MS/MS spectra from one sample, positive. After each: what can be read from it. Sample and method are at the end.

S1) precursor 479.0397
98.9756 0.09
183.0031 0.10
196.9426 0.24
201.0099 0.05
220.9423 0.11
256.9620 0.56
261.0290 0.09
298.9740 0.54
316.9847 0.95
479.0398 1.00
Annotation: Best ion formula, uncertain: C22H20ClO6S2+. Eluted at 51 s.
Peak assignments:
- 98.9756 = H3O4S+
- 183.0031 = C9H8ClS+
- 201.0099 = C12H6ClO+
- 479.0398 = precursor

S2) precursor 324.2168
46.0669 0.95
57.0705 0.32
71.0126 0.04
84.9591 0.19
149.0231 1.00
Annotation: Likely formula C18H26O4 ([M+NH4]+, ion C18H30NO4+). Class: Benzene and substituted derivatives. Eluted at 52 s.
Possible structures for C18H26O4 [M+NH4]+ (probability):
- 6% CCCCOC(=O)c1ccccc1C(=O)OCC(CC)CC
- 5% 1-O-butyl 2-O-hexyl benzene-1,2-dicarboxylate, CCCCCCOC(=O)c1ccccc1C(=O)OCCCC
- 89% something else
Peak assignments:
- 57.0705 = C4H9+
- 71.0126 = C3H3O2+
- 149.0231 = C8H5O3+

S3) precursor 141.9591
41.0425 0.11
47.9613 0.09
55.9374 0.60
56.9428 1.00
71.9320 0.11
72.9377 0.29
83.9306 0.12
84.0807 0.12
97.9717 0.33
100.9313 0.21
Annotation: Likely inorganic or metal-containing ion. Eluted at 55 s.

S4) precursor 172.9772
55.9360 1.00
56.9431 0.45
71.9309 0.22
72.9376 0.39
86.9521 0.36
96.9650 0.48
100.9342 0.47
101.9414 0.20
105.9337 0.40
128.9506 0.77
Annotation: Likely inorganic or metal-containing ion. Eluted at 55 s.

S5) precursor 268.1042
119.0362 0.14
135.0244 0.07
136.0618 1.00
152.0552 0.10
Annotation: Tentatively Adenosine, Nc1ncnc2c1ncn2C1OC(CO)C(O)C1O or a related isomer (C10H13N5O4, [M+H]+). Eluted at 58 s.
Possible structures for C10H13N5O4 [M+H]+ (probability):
- 36% Adenosine, Nc1ncnc2c1ncn2C1OC(CO)C(O)C1O
- 4% 2-(hydroxymethyl)-5-(2-imino-1H-purin-9-yl)oxolane-3,4-diol, N=c1nc2c(c[nH]1)ncn2C1OC(CO)C(O)C1O
- 60% something else
Peak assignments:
- 119.0362 = C5H3N4+
- 136.0618 = C5H6N5+

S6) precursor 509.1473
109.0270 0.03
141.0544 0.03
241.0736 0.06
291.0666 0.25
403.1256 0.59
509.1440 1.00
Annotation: Likely formula C18H30O15 ([M+Na]+, ion C18H30NaO15+). This scan alone may not settle the call. Eluted at 58 s.
Peak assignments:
- 109.0270 = C4H6NaO2+
- 141.0544 = C7H9O3+
- 291.0666 = C9H16NaO9+
- 403.1256 = C17H23O11+
- 509.1440 = precursor

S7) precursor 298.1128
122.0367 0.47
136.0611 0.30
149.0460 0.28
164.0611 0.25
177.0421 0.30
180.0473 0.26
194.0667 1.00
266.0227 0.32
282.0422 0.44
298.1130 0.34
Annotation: Losses from the precursor: C6H10O5 to 136.0611. Eluted at 126 s.

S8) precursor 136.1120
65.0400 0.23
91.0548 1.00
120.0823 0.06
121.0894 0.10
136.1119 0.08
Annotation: Losses from the precursor: C2H7N to 91.0548. Fragments with one fitting formula: 91.0548 C7H7+. Often a marker: 91.0548 (benzyl or tropylium); isomers are possible. Tentative formulas, best first: C9H14N+ (score 0.85, explains 48%). The first would be C9H13N as [M+H]+. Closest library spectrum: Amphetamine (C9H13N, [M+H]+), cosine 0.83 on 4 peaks; too weak to name it. Eluted at 131 s.

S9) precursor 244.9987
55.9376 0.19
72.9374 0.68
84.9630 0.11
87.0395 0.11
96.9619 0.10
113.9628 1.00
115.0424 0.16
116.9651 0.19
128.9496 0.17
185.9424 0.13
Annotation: Likely metal adduct ion. Eluted at 131 s.

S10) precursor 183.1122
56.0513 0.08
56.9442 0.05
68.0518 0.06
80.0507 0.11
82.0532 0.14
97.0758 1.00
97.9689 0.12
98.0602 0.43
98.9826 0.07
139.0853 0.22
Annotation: Tentative formulas, best first: C9H15N2O2+ (score 0.73, explains 42%). The first would be C9H14N2O2 as [M+H]+. If C9H15N2O2+: peaks explained: 98.0602 C5H8NO+, 97.0758 C5H9N2+. Eluted at 133 s.

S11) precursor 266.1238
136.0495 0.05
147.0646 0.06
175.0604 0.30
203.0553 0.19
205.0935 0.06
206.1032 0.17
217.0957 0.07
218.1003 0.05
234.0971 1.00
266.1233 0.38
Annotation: Likely formula C11H15N5O3 ([M+H]+, ion C11H16N5O3+). Eluted at 133 s.
Peak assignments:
- 136.0495 = C6H6N3O+
- 175.0604 = C8H7N4O+ (C3H9NO2 lost)
- 203.0553 = C9H7N4O2+ (C2H9NO lost)
- 206.1032 = C9H12N5O+ (C2H4O2 lost)
- 234.0971 = C10H12N5O2+ (CH4O lost)
- 266.1233 = precursor

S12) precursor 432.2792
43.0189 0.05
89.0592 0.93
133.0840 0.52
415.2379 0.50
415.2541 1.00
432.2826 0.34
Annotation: Likely Nonaethylene glycol, OCCOCCOCCOCCOCCOCCOCCOCCOCCO (C18H38O10, [M+NH4]+). Class: Organooxygen compounds. This scan alone may not settle the call. Eluted at 137 s.
Possible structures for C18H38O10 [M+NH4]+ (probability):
- 73% Nonaethylene glycol, OCCOCCOCCOCCOCCOCCOCCOCCOCCO
- 27% something else
Peak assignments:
- 43.0189 = C2H3O+
- 89.0592 = C4H9O2+
- 415.2541 = C18H39O10+ (NH3 lost)
- 432.2826 = precursor

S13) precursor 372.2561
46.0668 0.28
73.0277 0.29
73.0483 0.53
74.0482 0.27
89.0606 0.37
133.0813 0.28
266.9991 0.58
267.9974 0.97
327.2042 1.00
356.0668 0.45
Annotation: Fragments with one fitting formula: 89.0606 C4H9O2+, 73.0277 C3H5O2+. Often a marker: 89.0606 (polyethylene glycol unit); isomers are possible. Eluted at 137 s.

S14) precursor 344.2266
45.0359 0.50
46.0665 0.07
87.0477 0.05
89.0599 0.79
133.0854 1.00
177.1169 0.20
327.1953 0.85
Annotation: Best ion formula, uncertain: C14H34NO8+. The call may need more than this one scan. Eluted at 138 s.
Possible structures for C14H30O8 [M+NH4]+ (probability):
- 51% heptaethylene glycol, OCCOCCOCCOCCOCCOCCOCCO
- 49% something else
Peak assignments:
- 89.0599 = C4H9O2+
- 133.0854 = C6H13O3+

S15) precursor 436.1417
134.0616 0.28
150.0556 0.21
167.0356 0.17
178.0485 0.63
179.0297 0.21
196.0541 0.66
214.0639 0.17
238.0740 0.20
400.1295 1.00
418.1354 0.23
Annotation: Ion formula C17H26NO12+; adduct and structure open. This scan alone may not settle the call. Much of the strong signal is not assigned to this ion. Eluted at 138 s.

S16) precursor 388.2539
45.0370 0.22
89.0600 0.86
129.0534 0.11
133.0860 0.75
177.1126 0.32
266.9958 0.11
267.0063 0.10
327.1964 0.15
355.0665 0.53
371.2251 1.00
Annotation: Likely Octaethylene glycol, OCCOCCOCCOCCOCCOCCOCCOCCO (C16H34O9, [M+NH4]+). Eluted at 140 s.
Possible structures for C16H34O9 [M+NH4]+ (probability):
- 77% Octaethylene glycol, OCCOCCOCCOCCOCCOCCOCCOCCO
- 23% something else
Peak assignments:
- 89.0600 = C4H9O2+
- 133.0860 = C6H13O3+
- 177.1126 = C8H17O4+
- 371.2251 = C16H35O9+ (NH3 lost)

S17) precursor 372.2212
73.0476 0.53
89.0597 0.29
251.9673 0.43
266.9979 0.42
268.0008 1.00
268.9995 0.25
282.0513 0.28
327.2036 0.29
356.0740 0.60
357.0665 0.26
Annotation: Likely formula C15H30O9 ([M+NH4]+, ion C15H34NO9+). Much of the strong signal is not assigned to this ion. Eluted at 146 s.

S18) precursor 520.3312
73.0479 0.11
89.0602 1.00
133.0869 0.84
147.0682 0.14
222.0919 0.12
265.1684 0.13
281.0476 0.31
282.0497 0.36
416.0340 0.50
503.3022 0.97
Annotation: Tentatively undecaethylene glycol, OCCOCCOCCOCCOCCOCCOCCOCCOCCOCCOCCO (C22H46O12, [M+NH4]+). Eluted at 148 s.

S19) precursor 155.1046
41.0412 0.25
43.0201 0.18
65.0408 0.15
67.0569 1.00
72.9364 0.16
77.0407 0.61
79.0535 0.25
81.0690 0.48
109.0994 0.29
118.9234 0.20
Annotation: Losses from the precursor: CH2O2 to 109.0994. Eluted at 160 s.

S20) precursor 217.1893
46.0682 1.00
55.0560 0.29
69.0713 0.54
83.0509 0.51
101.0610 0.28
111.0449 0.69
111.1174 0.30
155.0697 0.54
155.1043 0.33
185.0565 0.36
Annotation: Unknown. Eluted at 161 s.

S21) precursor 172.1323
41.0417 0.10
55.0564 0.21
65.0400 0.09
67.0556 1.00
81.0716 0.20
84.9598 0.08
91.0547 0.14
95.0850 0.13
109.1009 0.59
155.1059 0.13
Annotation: Ion formula C9H18NO2+; adduct and structure open. This scan alone may not settle the call. Eluted at 163 s.

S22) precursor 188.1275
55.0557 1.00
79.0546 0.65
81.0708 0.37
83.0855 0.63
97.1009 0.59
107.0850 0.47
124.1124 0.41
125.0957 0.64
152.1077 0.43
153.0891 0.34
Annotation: Likely formula C9H17NO3 ([M+H]+, ion C9H18NO3+). Class: Fatty Acyls. Eluted at 164 s.
Possible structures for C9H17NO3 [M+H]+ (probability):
- 41% 9-amino-9-oxononanoic acid, NC(=O)CCCCCCCC(=O)O
- 59% something else
Peak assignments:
- 79.0546 = C6H7+
- 81.0708 = C6H9+
- 83.0855 = C6H11+
- 97.1009 = C7H13+ (C2H5NO3 lost)
- 107.0850 = C8H11+ (CH7NO3 lost)
- 124.1124 = C8H14N+ (CH2O2 + H2O lost)
- 125.0957 = C8H13O+ (CH5NO2 lost)
- 152.1077 = C9H14NO+ (2 H2O lost)

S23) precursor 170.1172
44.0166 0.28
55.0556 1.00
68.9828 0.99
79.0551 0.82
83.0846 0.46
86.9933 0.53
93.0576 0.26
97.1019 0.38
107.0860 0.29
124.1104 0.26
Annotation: Likely formula C9H15NO2 ([M+H]+, ion C9H16NO2+). Eluted at 165 s.

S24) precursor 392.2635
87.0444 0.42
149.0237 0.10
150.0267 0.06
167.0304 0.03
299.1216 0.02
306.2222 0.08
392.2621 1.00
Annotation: Fragments with one fitting formula: 87.0444 C4H7O2+. Tentative formulas, best first: C19H38NO7+ (score 0.48, explains 48%). Eluted at 171 s.

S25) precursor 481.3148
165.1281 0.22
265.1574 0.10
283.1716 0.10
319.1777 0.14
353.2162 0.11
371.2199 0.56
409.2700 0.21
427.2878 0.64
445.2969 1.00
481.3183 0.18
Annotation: Fragments with one fitting formula: 165.1281 C11H17O+. Eluted at 175 s.

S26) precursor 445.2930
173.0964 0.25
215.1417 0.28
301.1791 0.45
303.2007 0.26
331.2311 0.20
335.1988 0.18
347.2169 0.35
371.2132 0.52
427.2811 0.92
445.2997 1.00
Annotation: Losses from the precursor: H2O to 427.2811. Eluted at 178 s.

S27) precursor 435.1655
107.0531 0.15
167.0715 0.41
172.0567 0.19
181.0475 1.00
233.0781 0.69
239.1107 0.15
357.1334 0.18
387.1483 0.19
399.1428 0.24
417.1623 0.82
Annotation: Ion formula C22H27O9+; adduct and structure open. This scan alone may not settle the call. Much of the strong signal is not assigned to this ion. Eluted at 186 s.

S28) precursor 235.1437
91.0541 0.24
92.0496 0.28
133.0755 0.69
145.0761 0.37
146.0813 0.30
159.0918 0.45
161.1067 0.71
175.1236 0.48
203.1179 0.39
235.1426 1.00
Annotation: Tentatively Fungerin, COC(=O)C=Cc1ncn(C)c1CC=C(C)C (C13H18N2O2, [M+H]+). Eluted at 195 s.
Possible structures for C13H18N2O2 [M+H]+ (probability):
- 53% Fungerin, COC(=O)C=Cc1ncn(C)c1CC=C(C)C
- 3% COC(=O)C1CC(C)=C(C)CC1c1cnc[nH]1
- 44% something else
Peak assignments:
- 91.0541 = C7H7+
- 92.0496 = C6H6N+
- 133.0755 = C8H9N2+
- 145.0761 = C9H9N2+ (C4H10O2 lost)
- 159.0918 = C10H11N2+ (C3H8O2 lost)
- 161.1067 = C10H13N2+ (C3H6O2 lost)
- 175.1236 = C11H15N2+ (C2H4O2 lost)
- 203.1179 = C12H15N2O+ (CH4O lost)
- 235.1426 = precursor

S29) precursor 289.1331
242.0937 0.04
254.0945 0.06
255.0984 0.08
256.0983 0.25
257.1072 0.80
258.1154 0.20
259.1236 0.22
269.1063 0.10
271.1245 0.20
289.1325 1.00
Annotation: Likely formula C19H16N2O ([M+H]+, ion C19H17N2O+). Eluted at 197 s.
Peak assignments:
- 254.0945 = C19H12N+ (H2O + NH3 lost)
- 256.0983 = C18H12N2+•
- 257.1072 = C18H13N2+ (CH4O lost)
- 258.1154 = C18H14N2+•
- 259.1236 = C18H15N2+ (CH2O lost)
- 271.1245 = C19H15N2+ (H2O lost)
- 289.1325 = precursor

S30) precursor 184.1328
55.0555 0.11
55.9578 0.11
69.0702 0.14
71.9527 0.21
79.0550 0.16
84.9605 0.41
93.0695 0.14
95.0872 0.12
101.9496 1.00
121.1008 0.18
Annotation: Ion formula C10H18NO2+; adduct and structure open. Much of the strong signal is not assigned to this ion. Eluted at 198 s.

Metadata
Source given for the study: unidentified soil organisms
Mass spectrometer: TripleTOF 5600
This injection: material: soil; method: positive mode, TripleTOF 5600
Study: Nitrogen deposition soil samples
